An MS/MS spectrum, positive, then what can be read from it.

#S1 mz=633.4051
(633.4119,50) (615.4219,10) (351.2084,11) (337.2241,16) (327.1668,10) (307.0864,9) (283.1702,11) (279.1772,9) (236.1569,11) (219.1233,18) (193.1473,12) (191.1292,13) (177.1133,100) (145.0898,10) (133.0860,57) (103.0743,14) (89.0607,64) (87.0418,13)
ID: No confident match or formula. Retention time: 197 s.
